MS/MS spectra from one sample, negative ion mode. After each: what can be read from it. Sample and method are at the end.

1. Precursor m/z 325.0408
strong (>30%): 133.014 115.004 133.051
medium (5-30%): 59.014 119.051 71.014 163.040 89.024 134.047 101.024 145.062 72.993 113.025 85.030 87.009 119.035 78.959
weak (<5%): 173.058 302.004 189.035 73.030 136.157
Small ions: 145.062 C5H9N2O3-, 119.035 C4H7O4-, 115.004 C4H3O4-, 113.025 C5H5O3-, 101.024 C4H5O3-, 89.024 C3H5O3-, 87.009 C3H3O3-, 85.030 C4H5O2-, 72.993 C2HO3-, 71.014 C3H3O2-, 59.014 C2H3O2-. CE 27.5.

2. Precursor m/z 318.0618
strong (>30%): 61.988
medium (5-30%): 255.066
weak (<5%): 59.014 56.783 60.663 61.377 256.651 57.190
Composition C15H12NO7-; not identified further. Confidence 0.92. CE 27.5.

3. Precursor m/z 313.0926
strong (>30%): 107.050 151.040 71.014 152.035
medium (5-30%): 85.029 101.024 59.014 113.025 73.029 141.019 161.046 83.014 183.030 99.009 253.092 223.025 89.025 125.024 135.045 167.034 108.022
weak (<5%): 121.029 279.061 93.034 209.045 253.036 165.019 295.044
Tentatively O=C(O)Cc1ccc(OC2OC(CO)C(O)C(O)C2O)cc1 or a related isomer (C14H18O8, [M-H]-). Likely class: Organooxygen compounds. Confidence 0.50. CE 27.5.
Peaks: 59.014: C2H3O2- | 71.014: C3H3O2- | 73.029: C3H5O2- | 83.014: C4H3O2- | 85.029: C4H5O2- | 89.025: C3H5O3- | 93.034: C6H5O- | 99.009: C4H3O3- | 101.024: C4H5O3- | 107.050: C7H7O- | 113.025: C5H5O3- | 121.029: C7H5O2- | 125.024: C6H5O3- | 135.045: C8H7O2- | 141.019: C6H5O4- | 151.040: C8H7O3- | 161.046: C6H9O5- | 165.019: C8H5O4- | 167.034: C8H7O4- | 183.030: C8H7O5- | 209.045: C10H9O5- | 223.025: C10H7O6- (C4H10O2 lost) | 253.036: C11H9O7- (C3H8O lost)
Structure candidates for C14H18O8 [M-H]-, most likely first: O=C(O)Cc1ccc(OC2OC(CO)C(O)C(O)C2O)cc1: 0.26 | something else: 0.74

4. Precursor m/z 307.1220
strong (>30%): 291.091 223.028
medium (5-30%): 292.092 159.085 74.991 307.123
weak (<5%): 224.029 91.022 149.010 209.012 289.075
Candidate ion formulas, none certain: C13H23O6S- 0.67; C16H20ClN2O2- 0.32. If right, neutral C13H24O6S, [M-H]-. Under C13H23O6S-: fragments: 291.091 C12H19O6S-, 223.028 C7H11O6S-, 159.085 C8H15OS-, 74.991 C2H3OS-. CE 27.5.

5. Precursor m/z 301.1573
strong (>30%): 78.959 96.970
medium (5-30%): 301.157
Ion C15H26O4P-, likely [M-H]- of C15H27O4P; structure open. Confidence 0.89. CE 27.5.
Peaks: 78.959: O3P- | 96.970: H2O4P- | 301.157: precursor
Structure candidates for C15H27O4P [M-H]-, most likely first: farnesyl monophosphate, CC(C)=CCCC(C)=CCCC(C)=CCOP(=O)(O)O: 0.43 | CC1=CCC2C(C)(C)CCCC2(C)C1COP(=O)(O)O: 0.06 | something else: 0.51

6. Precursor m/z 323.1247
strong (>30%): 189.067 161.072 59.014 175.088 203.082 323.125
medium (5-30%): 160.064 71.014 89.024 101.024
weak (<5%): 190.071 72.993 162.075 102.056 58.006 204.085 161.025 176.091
[M-H]- of C15H20N2O6, probably Quinoxalinedione + 2Methyl +, Cc1cc2[nH]c(=O)c(=O)n(CC(O)C(O)C(O)CO)c2cc1C. Likely class: Diazanaphthalenes. Confidence 0.83. CE 27.5.
Peaks: 59.014: C2H3O2- | 71.014: C3H3O2- | 89.024: C3H5O3- | 101.024: C4H5O3- | 160.064: C9H8N2O-• | 161.072: C9H9N2O- | 175.088: C10H11N2O- | 189.067: C10H9N2O2- (*n1c(=O)c(=O)[nH]c2cc(C)c(C)cc21) | 203.082: C11H11N2O2- (*Cn1c(=O)c(=O)[nH]c2cc(C)c(C)cc21) | 323.125: precursor
Structure candidates for C15H20N2O6 [M-H]-, most likely first: Quinoxalinedione + 2Methyl +, Cc1cc2[nH]c(=O)c(=O)n(CC(O)C(O)C(O)CO)c2cc1C: 0.83 | something else: 0.17

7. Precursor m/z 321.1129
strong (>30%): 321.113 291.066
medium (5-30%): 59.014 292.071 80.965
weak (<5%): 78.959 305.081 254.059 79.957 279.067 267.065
Ion C20H17O4-, likely [M-H]- of C20H18O4; structure open. Confidence 0.81. CE 27.5.
Peaks: 59.014: C2H3O2- | 291.066: C18H11O4- (C2H6 lost) | 321.113: precursor

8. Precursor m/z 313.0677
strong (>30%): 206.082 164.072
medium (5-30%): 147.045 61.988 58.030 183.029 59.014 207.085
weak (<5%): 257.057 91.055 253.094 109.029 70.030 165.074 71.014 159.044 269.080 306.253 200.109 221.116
Candidate ion formulas, none certain: C12H13N2O8- 0.88. Under C12H13N2O8-: fragment formulas: 206.082 C11H12NO3-, 183.029 C8H7O5-, 164.072 C9H10NO2-, 147.045 C9H7O2-, 91.055 C7H7-, 59.014 C2H3O2-, 58.030 C2H4NO-. CE 27.5.

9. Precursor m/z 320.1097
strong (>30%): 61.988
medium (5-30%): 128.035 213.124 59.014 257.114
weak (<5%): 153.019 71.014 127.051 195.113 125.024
Candidate ion formulas, none certain: C11H18N3O8- 0.90. Under C11H18N3O8-: fragment formulas: 213.124 C10H17N2O3-, 128.035 C5H6NO3-, 59.014 C2H3O2-. CE 27.5.

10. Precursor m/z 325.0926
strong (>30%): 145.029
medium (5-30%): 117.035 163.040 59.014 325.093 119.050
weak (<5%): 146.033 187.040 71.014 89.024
Tentatively O=C(C=Cc1ccc(O)cc1)OC1C(O)OC(CO)C(O)C1O or a related isomer (C15H18O8, [M-H]-). Likely class: Cinnamic acids and derivatives. Confidence 0.52. CE 27.5.
Peaks: 59.014: C2H3O2- | 117.035: C8H5O- | 119.050: C8H7O- | 145.029: C9H5O2- | 163.040: C9H7O3- | 325.093: precursor
Structure candidates for C15H18O8 [M-H]-, most likely first: O=C(C=Cc1ccc(O)cc1)OC1C(O)OC(CO)C(O)C1O: 0.22 | O=C(C=Cc1ccc(O)cc1)OC1C(CO)OC(O)C(O)C1O: 0.03 | something else: 0.75

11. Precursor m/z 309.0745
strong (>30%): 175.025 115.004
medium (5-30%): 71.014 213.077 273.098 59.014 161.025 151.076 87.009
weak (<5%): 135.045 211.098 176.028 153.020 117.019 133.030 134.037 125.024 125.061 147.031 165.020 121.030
Tentative composition C12H18ClO7-. Confidence 0.51. CE 27.5.
Peaks: 59.014: C2H3O2- | 71.014: C3H3O2- | 87.009: C3H3O3- | 115.004: C4H3O4- | 151.076: C9H11O2- | 161.025: C9H5O3- | 175.025: C6H7O6- | 213.077: C10H13O5- (C2H5ClO2 lost) | 273.098: C12H17O7- (HCl lost)

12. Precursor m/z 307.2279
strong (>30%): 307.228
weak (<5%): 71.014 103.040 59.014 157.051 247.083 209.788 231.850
Tentative composition C19H31O3-. Confidence 0.78. CE 27.5.
Peaks: 59.014: C2H3O2- | 71.014: C3H3O2- | 103.040: C4H7O3- | 307.228: precursor

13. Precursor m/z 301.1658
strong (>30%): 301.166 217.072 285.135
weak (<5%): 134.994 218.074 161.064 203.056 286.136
Candidate ion formulas, none certain: C15H25O6- 0.84. If right, neutral C15H26O6, [M-H]-. Under C15H25O6-: main product ions: 285.135 C14H21O6-, 217.072 C9H13O6-, 134.994 C3H3O6-. CE 27.5.

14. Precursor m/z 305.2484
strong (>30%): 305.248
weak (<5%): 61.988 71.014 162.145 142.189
Tentative composition C20H33O2-. CE 27.5.

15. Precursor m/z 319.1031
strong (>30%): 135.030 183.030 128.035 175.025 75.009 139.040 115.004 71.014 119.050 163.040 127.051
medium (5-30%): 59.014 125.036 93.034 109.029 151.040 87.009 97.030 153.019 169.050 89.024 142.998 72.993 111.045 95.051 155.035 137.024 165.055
Tentative composition C13H19O9-. Confidence 0.83. CE 27.5.
Peaks: 59.014: C2H3O2- | 71.014: C3H3O2- | 72.993: C2HO3- | 75.009: C2H3O3- | 87.009: C3H3O3- | 89.024: C3H5O3- | 93.034: C6H5O- | 95.051: C6H7O- | 97.030: C5H5O2- | 109.029: C6H5O2- | 111.045: C6H7O2- | 115.004: C4H3O4- | 119.050: C8H7O- | 135.030: C4H7O5- | 137.024: C7H5O3- | 139.040: C7H7O3- | 142.998: C5H3O5- | 151.040: C8H7O3- | 153.019: C7H5O4- | 155.035: C7H7O4- | 163.040: C9H7O3- | 165.055: C9H9O3- | 169.050: C8H9O4- | 175.025: C6H7O6- | 183.030: C8H7O5-

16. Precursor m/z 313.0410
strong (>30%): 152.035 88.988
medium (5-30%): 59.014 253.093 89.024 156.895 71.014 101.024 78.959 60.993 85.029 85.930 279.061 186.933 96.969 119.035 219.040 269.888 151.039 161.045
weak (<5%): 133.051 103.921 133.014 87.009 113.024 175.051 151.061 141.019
Small ions: 101.024 C4H5O3-, 89.024 C3H5O3-, 85.029 C4H5O2-, 71.014 C3H3O2-, 59.014 C2H3O2-. Possible markers: 89.024 (lactate). CE 27.5.

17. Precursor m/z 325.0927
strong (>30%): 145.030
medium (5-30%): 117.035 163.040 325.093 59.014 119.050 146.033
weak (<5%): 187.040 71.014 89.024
Tentatively O=C(C=Cc1ccc(O)cc1)OC1C(O)OC(CO)C(O)C1O or a related isomer (C15H18O8, [M-H]-). Likely class: Cinnamic acids and derivatives. Confidence 0.52. CE 27.5.
Peaks: 59.014: C2H3O2- | 117.035: C8H5O- | 119.050: C8H7O- | 145.030: C9H5O2- | 163.040: C9H7O3- | 325.093: precursor
Structure candidates for C15H18O8 [M-H]-, most likely first: O=C(C=Cc1ccc(O)cc1)OC1C(O)OC(CO)C(O)C1O: 0.22 | O=C(C=Cc1ccc(O)cc1)OC1C(CO)OC(O)C(O)C1O: 0.03 | something else: 0.75

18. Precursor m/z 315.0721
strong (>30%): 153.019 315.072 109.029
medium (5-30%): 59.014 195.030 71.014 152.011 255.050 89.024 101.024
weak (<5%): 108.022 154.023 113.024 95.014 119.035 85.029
Tentatively 2,3-dihydroxybenzoic acid 3-O-glucoside, O=C(O)c1cccc(OC2OC(CO)C(O)C(O)C2O)c1O or a related isomer (C13H16O9, [M-H]-). Likely class: Organooxygen compounds. Confidence 0.51. CE 27.5.
Peaks: 59.014: C2H3O2- | 71.014: C3H3O2- | 89.024: C3H5O3- | 101.024: C4H5O3- | 109.029: C6H5O2- | 153.019: C7H5O4- | 195.030: C9H7O5- | 255.050: C11H11O7- (C2H4O2 lost) | 315.072: precursor
Structure candidates for C13H16O9 [M-H]-, most likely first: 2,3-dihydroxybenzoic acid 3-O-glucoside, O=C(O)c1cccc(OC2OC(CO)C(O)C(O)C2O)c1O: 0.18 | Protocatechuic acid 3-glucoside, O=C(O)c1ccc(O)c(OC2OC(CO)C(O)C(O)C2O)c1: 0.09 | Protocatechuic acid 4-O-beta-glucoside, O=C(O)c1ccc(OC2OC(CO)C(O)C(O)C2O)c(O)c1: 0.06 | something else: 0.67

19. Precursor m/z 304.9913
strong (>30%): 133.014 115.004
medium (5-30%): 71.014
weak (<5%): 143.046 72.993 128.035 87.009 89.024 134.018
Small ions: 115.004 C4H3O4-, 71.014 C3H3O2-. CE 27.5.

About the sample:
Species named by the depositors: Pleuropterus multiflorus
MS platform: Q Exactive
Dataset: Reference metabolome of Pleuropterus multiflorus, several tissues, redundant spectra removed
